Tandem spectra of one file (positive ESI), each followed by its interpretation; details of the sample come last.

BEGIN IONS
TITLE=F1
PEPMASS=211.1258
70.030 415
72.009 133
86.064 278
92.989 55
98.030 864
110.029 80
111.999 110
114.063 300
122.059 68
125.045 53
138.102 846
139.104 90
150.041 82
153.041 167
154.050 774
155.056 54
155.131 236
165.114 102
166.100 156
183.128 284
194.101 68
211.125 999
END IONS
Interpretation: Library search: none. No confident formula. It comes off at 322 s.

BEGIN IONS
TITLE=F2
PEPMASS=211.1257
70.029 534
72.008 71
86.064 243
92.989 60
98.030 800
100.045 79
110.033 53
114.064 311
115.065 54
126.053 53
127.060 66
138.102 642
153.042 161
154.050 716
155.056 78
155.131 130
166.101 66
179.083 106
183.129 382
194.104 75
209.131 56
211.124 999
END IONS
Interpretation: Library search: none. No confident formula. It comes off at 287 s.

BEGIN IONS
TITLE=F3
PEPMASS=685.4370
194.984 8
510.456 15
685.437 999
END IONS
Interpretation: Tentative composition C37H67O7P2+. This scan alone may not settle the call. Confidence 0.88. It comes off at 435 s.

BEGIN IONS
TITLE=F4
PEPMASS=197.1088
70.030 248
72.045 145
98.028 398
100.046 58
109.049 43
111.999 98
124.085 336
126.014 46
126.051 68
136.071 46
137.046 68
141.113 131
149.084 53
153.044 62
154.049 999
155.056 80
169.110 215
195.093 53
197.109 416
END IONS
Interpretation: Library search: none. No confident formula. It comes off at 317 s.

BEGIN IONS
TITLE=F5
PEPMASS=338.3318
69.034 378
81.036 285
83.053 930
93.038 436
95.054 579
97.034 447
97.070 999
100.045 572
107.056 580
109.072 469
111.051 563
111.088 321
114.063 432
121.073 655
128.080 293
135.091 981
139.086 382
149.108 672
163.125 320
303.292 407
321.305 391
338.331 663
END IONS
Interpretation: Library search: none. No confident formula. Mass differences fit NH3 to 321.305. It comes off at 406 s.

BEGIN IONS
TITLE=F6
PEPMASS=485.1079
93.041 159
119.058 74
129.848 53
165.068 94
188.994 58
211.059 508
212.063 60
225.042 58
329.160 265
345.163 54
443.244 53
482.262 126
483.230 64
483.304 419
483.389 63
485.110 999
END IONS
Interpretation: Reads as siloxane background ion. This scan alone may not settle the call. Confidence 0.93. It comes off at 349 s.

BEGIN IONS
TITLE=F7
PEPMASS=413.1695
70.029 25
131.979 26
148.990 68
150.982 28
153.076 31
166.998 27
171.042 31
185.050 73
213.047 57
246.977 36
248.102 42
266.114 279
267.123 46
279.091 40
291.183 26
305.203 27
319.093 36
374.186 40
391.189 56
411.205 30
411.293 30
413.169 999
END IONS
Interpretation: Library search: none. No confident formula. Low-mass fragments fit 153.076 C5H13O5+, 70.029 C3H4NO+. It comes off at 268 s.

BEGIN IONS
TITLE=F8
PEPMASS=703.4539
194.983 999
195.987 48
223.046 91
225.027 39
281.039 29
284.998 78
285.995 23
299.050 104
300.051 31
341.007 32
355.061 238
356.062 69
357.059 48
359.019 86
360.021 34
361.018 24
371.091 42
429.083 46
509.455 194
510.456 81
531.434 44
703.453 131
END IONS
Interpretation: Tentative composition C35H69NaO10P+. This ion alone may not settle the call. It comes off at 413 s.

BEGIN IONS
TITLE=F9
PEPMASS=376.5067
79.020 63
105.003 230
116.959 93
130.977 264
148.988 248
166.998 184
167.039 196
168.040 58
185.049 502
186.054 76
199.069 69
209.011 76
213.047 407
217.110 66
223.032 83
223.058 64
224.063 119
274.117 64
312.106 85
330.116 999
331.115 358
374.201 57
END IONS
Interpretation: Reads as inorganic or metal-containing ion. This scan alone may not settle the call. Confidence 0.72. It comes off at 245 s.

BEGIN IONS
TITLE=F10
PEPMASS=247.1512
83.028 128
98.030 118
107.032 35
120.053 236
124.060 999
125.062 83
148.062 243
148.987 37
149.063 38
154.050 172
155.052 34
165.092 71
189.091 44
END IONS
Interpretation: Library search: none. No confident formula. It comes off at 382 s.

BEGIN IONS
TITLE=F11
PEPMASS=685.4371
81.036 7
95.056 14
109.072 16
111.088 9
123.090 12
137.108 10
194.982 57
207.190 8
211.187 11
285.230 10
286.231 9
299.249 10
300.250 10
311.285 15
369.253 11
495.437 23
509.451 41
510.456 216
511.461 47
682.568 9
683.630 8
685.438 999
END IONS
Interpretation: Composition C42H63NaO4P+; not identified further. This ion alone may not settle the call. It comes off at 418 s.

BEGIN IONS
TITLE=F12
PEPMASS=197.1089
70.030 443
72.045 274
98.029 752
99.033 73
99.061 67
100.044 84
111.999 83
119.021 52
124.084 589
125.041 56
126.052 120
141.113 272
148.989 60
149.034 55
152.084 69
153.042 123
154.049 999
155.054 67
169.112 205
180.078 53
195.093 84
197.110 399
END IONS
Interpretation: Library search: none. No confident formula. It comes off at 274 s.

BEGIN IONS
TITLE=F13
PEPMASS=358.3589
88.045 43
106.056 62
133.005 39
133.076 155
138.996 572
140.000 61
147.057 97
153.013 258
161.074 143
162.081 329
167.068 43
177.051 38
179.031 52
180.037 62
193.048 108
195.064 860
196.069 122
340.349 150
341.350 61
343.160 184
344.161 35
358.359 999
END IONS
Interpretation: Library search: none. No confident formula. Mass differences fit H2O to 340.349. Low-mass fragments fit 133.076 C8H9N2+. It comes off at 332 s.

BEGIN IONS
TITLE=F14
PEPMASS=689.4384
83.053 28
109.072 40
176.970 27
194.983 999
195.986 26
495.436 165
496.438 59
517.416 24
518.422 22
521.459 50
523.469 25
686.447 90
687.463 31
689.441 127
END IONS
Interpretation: Composition C34H67NaO10P+; not identified further. This ion alone may not settle the call. It comes off at 388 s.

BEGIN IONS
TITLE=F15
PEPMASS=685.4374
194.982 7 CH9O7P2+
510.458 20
685.438 999 C37H67O7P2+ (precursor)
END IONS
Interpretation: Tentative composition C37H67O7P2+. This scan alone may not settle the call. Confidence 0.88. It comes off at 434 s.

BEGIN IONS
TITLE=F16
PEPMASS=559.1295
171.043 28
195.064 37
223.046 26 C6H9ClN6Na+
224.047 28
225.025 39
225.045 41
226.035 16
267.987 14
283.040 16
284.996 15
285.998 20 C11H6ClN3NaO3+
286.995 28
299.047 27
300.048 18 C19H10NOS+
301.042 24
356.059 18
357.057 43
358.056 19
469.323 56
557.444 44
557.504 23
559.129 999 C26H25ClN6NaO3S+ (precursor)
END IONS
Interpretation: Tentative composition C26H25ClN6NaO3S+. This scan alone may not settle the call. Confidence 0.69. It comes off at 372 s.
Possible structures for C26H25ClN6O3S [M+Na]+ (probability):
N#CCCN(C1CCCC1)S(=O)(=O)c1ccc(Nc2ncc3c(n2)-c2ccc(Cl)cc2NC(=O)C3)cc1 0.08
[C-]#[N+]CCN(C1CCCC1)S(=O)(=O)c1ccc(Nc2ncc3c(n2)-c2ccc(Cl)cc2NC(=O)C3)cc1 0.03
something else 0.89

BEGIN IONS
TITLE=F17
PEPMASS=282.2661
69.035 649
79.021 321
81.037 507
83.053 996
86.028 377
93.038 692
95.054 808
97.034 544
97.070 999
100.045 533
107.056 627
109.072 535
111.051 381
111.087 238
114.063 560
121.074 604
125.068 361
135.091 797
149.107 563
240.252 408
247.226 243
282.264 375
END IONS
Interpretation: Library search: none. No confident formula. It comes off at 359 s.

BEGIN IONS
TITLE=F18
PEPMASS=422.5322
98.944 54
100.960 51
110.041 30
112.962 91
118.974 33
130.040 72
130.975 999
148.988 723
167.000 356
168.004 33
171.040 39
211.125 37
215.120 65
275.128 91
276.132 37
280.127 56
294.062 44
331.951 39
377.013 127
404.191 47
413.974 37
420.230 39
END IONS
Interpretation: Reads as inorganic or metal-containing ion. Confidence 0.80. It comes off at 241 s.

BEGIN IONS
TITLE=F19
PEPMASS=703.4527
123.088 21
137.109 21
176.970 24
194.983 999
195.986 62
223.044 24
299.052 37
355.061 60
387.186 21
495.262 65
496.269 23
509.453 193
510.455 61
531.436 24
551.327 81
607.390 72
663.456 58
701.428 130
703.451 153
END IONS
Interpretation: Tentative composition C35H69NaO10P+. This ion alone may not settle the call. It comes off at 445 s.

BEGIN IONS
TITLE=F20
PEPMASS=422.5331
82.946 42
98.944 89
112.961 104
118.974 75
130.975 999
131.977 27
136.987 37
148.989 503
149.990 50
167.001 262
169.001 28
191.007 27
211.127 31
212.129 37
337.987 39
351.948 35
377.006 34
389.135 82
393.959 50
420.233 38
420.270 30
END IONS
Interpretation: Reads as inorganic or metal-containing ion. Confidence 0.80. It comes off at 285 s.

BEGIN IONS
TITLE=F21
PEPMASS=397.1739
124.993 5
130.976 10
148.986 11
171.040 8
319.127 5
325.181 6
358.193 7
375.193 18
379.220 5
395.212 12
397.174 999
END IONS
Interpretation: Tentative composition C20H26N2NaO5+. This scan alone may not settle the call. It comes off at 277 s.

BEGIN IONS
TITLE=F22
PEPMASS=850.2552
167.035 59 C8H7O4+
223.046 217
224.047 60
225.027 59
281.040 71
284.997 149 C6H7NO12+•
299.049 302
300.050 97
341.009 78
355.061 999
356.061 315
357.059 181
359.019 322
360.020 75
361.015 58
371.092 273 C23H15O5+
372.093 137 C15H18NO10+
373.081 66
429.083 201 C21H17O10+
430.083 79
431.083 58 C17H19O13+
445.117 84
END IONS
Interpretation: Tentative composition C42H44NO18+. This ion alone may not settle the call. Confidence 0.77. It comes off at 458 s.

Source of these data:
Source: Staphylococcus sp.
Instrument: impact HD
Preparation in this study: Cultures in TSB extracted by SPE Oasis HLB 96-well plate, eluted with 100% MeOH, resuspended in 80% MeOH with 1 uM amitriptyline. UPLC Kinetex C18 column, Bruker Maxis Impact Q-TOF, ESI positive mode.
Material: culture extract of skin isolate
Extract: SPE HLB, 100% MeOH elution
Medium: TSB
Setting: human skin isolate
Project: Human Skin Microbiome Isolates
Keywords: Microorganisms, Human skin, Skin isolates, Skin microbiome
